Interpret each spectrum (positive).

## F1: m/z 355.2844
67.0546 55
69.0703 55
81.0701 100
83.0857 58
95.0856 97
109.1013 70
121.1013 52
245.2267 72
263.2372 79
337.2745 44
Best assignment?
C21H39O4+; most likely C21H38O4 as [M+H]+. No structure assigned. (p = 0.97). RT = 442 s.
Peak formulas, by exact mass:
- 337.2745 C21H37O3+
- 263.2372 C18H31O+
- 245.2267 C18H29+
- 109.1013 C8H13+
- 95.0856 C7H11+
- 83.0857 C6H11+
- 81.0701 C6H9+
- 69.0703 C5H9+
- 67.0546 C5H7+

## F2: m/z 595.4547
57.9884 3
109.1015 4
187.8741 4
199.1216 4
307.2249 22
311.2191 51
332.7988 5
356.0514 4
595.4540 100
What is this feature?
C33H64NaO7+; most likely C33H64O7 as [M+Na]+. No structure assigned. Another ion of the same compound would help confirm this. (p = 0.72). RT = 442 s.
Peak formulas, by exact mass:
- 595.4540 precursor
- 311.2191 C16H32NaO4+
- 307.2249 C17H32NaO3+
- 109.1015 C8H13+

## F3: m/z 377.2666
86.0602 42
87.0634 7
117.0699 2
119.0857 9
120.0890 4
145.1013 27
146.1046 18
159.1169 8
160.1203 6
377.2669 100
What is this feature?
Best ion formula, uncertain: C21H38NaO4+. Another ion of the same compound would help confirm this. RT = 442 s

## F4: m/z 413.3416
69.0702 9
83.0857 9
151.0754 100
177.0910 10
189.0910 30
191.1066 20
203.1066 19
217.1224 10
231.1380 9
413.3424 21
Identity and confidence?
Best ion formula, uncertain: C28H45O2+. Class: Prenol lipids. (p = 0.83). RT = 444 s.
Peak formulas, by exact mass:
- 413.3424 precursor
- 231.1380 C15H19O2+
- 217.1224 C14H17O2+
- 203.1066 C13H15O2+
- 191.1066 C12H15O2+
- 189.0910 C12H13O2+
- 177.0910 C11H13O2+
- 151.0754 C9H11O2+
- 83.0857 C6H11+
- 69.0702 C5H9+

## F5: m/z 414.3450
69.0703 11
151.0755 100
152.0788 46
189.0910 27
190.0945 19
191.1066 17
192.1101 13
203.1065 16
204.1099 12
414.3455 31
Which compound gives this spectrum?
C28H45O2+; most likely C28H44O2 as [M+H]+. No structure assigned. Class: Prenol lipids. What was isolated is the M+1 isotope of that ion. (p = 0.71). RT = 445 s

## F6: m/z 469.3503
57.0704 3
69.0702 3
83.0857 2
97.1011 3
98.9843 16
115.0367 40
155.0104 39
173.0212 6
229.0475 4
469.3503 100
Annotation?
By mass alone: 97.1011 C7H13+, 83.0857 C6H11+, 69.0702 C5H9+, 57.0704 C4H9+. Tentative formulas, best first: C25H50NaO6+ (95% of fragment height). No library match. RT = 446 s

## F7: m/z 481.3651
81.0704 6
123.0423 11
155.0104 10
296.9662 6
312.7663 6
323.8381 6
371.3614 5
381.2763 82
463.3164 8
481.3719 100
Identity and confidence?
By mass alone: 81.0704 C6H9+. Tentative formulas, best first: C25H54O6P+ (41% of fragment height). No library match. RT = 447 s

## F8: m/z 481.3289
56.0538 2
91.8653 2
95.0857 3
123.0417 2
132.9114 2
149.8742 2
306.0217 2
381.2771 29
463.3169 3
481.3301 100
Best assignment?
Best ion formula, uncertain: C29H46NaO4+. Another ion of the same compound would help confirm this. (p = 0.76). RT = 447 s.
Peak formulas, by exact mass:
- 481.3301 precursor
- 381.2771 C24H38NaO2+
- 123.0417 C5H8NaO2+
- 95.0857 C7H11+

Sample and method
Source given for the study: environmental samples
MS platform: Q Exactive
This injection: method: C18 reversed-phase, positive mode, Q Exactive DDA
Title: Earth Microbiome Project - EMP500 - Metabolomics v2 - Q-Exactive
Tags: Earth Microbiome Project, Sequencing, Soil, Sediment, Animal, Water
